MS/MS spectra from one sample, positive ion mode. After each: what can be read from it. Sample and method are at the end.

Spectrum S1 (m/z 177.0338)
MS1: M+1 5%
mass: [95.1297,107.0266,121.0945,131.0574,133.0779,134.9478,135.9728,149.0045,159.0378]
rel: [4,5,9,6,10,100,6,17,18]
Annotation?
Reads as inorganic or metal-containing ion. A better scan would help confirm this. It comes off at 95 s. Collision energy 35.

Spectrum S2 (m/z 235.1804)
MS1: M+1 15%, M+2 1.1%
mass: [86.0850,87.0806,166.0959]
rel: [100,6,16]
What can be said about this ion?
Ion formula probably C14H23N2O+. A better scan would help confirm this. It comes off at 96 s. Collision energy 35.
Peaks:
87.0806 C5H11O+

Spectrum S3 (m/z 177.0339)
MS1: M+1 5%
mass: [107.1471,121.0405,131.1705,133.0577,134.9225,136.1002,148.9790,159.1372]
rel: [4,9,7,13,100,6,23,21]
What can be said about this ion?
Reads as inorganic or metal-containing ion. A better scan would help confirm this. It comes off at 99 s. Collision energy 35.

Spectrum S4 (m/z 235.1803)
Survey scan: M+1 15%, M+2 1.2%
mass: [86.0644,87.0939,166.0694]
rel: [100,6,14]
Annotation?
Ion formula probably C14H23N2O+. A better scan would help confirm this. Much of the strong signal is not assigned to this ion. It comes off at 100 s. Collision energy 35.

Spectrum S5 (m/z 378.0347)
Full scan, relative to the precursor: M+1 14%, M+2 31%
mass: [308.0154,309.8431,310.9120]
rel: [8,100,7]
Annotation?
Reads as inorganic or metal-containing ion. A better scan would help confirm this. It comes off at 100 s. Collision energy 35.

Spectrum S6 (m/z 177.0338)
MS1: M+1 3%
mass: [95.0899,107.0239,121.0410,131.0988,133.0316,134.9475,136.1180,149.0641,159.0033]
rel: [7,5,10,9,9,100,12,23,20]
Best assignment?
Reads as inorganic or metal-containing ion. A better scan would help confirm this. It comes off at 97 s. Collision energy 35.

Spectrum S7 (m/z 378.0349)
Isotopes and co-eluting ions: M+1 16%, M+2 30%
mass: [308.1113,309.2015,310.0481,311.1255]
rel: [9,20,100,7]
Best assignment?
Reads as inorganic or metal-containing ion. A better scan would help confirm this. It comes off at 98 s. Collision energy 35.

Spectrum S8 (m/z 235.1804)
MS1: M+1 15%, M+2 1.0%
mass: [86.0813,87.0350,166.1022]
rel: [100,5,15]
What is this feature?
Ion formula probably C14H23N2O+. A better scan would help confirm this. Much of the strong signal is not assigned to this ion. It comes off at 99 s. Collision energy 35.

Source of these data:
Listed for the study as a whole: Jatropha curcas, blank sample
MS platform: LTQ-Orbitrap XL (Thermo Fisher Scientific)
This injection: isolate: KDRI2022_SE15_JC0001; tissue: fruit; organism: Jatropha curcas; dev stage: stage 1 (female flower-buds)
Dataset: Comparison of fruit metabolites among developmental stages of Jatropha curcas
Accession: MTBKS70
